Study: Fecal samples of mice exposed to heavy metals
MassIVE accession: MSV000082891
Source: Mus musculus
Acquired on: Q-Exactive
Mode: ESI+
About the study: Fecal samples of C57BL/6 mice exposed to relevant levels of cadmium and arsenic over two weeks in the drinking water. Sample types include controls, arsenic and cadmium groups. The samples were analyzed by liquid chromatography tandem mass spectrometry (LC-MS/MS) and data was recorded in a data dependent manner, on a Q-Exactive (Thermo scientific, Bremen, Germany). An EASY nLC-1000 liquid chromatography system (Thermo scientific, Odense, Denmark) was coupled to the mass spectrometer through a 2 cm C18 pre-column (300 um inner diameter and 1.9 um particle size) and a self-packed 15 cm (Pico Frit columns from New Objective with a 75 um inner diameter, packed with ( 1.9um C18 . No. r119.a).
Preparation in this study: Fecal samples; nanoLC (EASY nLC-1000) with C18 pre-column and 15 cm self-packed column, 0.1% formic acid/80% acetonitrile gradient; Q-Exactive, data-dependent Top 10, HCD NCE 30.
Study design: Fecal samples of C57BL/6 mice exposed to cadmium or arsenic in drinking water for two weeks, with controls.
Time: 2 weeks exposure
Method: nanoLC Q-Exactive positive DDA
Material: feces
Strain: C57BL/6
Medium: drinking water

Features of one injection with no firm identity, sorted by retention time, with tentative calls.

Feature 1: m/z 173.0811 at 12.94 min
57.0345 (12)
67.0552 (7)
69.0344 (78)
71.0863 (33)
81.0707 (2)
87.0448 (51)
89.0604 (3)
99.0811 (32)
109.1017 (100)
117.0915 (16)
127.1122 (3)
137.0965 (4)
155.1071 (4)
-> Ion formula C8H13O4+; adduct and structure open. May be an in-source fragment.
Annotated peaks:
  m/z 57.0345 C3H5O+
  m/z 67.0552 C5H7+
  m/z 69.0344 C4H5O+
  m/z 71.0863 C5H11+
  m/z 87.0448 C4H7O2+
  m/z 99.0811 C6H11O+
  m/z 117.0915 C6H13O2+

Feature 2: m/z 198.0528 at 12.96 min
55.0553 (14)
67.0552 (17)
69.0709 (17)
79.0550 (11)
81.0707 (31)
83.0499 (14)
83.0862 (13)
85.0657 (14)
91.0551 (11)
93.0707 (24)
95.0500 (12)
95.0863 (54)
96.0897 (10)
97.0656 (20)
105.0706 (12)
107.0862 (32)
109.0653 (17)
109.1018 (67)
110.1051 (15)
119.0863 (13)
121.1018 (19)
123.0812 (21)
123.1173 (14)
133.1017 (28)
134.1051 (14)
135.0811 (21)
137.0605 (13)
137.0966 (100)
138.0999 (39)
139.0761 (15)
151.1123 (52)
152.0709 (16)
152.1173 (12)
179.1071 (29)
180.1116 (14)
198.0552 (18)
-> Small ions: 105.0706 C8H9+, 95.0500 C6H7O+, 91.0551 C7H7+, 85.0657 C5H9O+, 83.0499 C5H7O+, 79.0550 C6H7+, 67.0552 C5H7+, 55.0553 C4H7+. Formula: undetermined. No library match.

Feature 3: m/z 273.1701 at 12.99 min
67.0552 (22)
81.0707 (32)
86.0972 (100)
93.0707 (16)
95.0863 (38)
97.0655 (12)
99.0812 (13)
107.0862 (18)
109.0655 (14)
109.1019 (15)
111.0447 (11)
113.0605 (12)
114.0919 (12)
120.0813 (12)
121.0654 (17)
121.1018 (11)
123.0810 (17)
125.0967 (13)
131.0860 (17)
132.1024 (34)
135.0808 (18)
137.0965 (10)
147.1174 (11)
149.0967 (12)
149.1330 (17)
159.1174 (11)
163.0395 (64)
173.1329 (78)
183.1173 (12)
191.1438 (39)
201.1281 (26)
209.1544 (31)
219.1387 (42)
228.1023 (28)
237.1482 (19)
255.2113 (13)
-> Neutral losses: 3 H2O to 219.1387, CH2O2 + H2O to 209.1544. Small ions: 149.1330 C11H17+, 121.1018 C9H13+, 120.0813 C8H10N+, 114.0919 C6H12NO+, 113.0605 C6H9O2+, 111.0447 C6H7O2+, 109.1019 C8H13+, 109.0655 C7H9O+, 107.0862 C8H11+, 99.0812 C6H11O+, 97.0655 C6H9O+, 95.0863 C7H11+, 93.0707 C7H9+, 86.0972 C5H12N+, 81.0707 C6H9+, 67.0552 C5H7+. Possible markers: 86.0972 (leucine or isoleucine immonium). Formula: undetermined. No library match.

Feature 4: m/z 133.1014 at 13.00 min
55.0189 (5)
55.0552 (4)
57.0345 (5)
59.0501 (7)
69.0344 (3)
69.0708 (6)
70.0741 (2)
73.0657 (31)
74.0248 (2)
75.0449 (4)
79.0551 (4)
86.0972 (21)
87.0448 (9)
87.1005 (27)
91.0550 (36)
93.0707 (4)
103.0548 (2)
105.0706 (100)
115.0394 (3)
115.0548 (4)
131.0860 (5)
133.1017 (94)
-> Neutral losses: C2H4 to 105.0706, C3H6 to 91.0550. Small ions: 131.0860 C10H11+, 105.0706 C8H9+, 91.0550 C7H7+, 69.0708 C5H9+. Possible markers: 91.0550 (benzyl or tropylium). Formula: undetermined. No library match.

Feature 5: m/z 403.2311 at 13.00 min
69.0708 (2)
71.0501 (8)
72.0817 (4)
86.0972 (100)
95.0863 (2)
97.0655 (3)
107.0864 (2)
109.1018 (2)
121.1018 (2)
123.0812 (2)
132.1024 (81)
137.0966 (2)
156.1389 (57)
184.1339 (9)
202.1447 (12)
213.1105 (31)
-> Small ions: 86.0972 C5H12N+, 71.0501 C4H7O+. Possible markers: 86.0972 (leucine or isoleucine immonium). Formula: undetermined. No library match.

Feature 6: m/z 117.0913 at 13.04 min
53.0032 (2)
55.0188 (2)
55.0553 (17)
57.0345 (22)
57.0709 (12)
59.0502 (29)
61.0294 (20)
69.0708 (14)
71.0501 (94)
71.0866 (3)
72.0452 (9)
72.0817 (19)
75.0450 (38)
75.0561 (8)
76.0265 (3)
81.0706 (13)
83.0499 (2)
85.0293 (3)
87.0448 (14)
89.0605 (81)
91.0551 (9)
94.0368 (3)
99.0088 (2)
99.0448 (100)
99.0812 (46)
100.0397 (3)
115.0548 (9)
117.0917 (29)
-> Ion formula C6H13O2+; adduct and structure open. May be an in-source fragment.
Annotated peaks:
  m/z 55.0553 C4H7+
  m/z 57.0345 C3H5O+
  m/z 57.0709 C4H9+
  m/z 59.0502 C3H7O+
  m/z 61.0294 C2H5O2+
  m/z 69.0708 C5H9+
  m/z 71.0501 C4H7O+
  m/z 75.0450 C3H7O2+
  m/z 81.0706 C6H9+
  m/z 87.0448 C4H7O2+
  m/z 89.0605 C4H9O2+
  m/z 99.0812 C6H11O+
  m/z 117.0917 C6H13O2+ precursor

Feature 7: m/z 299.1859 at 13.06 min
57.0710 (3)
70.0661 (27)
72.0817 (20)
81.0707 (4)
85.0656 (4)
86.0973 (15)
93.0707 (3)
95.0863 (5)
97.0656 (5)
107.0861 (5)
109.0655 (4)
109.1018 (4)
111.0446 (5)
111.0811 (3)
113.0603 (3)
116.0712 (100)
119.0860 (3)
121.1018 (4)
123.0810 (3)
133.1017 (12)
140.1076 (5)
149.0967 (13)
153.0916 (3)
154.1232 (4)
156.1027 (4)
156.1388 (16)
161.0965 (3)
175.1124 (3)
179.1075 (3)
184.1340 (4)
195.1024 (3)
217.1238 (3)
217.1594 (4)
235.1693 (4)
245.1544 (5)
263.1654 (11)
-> Neutral losses: 2 H2O to 263.1654. Small ions: 133.1017 C10H13+, 86.0973 C5H12N+, 72.0817 C4H10N+, 70.0661 C4H8N+. Possible markers: 86.0973 (leucine or isoleucine immonium), 70.0661 (proline immonium). Formula: undetermined. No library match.

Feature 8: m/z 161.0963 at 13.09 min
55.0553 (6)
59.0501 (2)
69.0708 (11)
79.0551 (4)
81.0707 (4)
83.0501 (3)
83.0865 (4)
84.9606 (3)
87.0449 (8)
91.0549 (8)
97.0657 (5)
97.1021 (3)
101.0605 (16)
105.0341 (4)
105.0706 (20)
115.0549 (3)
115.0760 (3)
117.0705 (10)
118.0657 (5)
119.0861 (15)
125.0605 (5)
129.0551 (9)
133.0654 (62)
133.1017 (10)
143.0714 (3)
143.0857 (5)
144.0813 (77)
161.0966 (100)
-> Ion formula C11H13O+; adduct and structure open.
Annotated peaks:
  m/z 55.0553 C4H7+
  m/z 69.0708 C5H9+
  m/z 79.0551 C6H7+
  m/z 81.0707 C6H9+
  m/z 91.0549 C7H7+
  m/z 97.0657 C6H9O+
  m/z 105.0341 C7H5O+
  m/z 105.0706 C8H9+
  m/z 117.0705 C9H9+
  m/z 119.0861 C9H11+
  m/z 133.0654 C9H9O+
  m/z 133.1017 C10H13+
  m/z 143.0857 C11H11+
  m/z 161.0966 C11H13O+ precursor
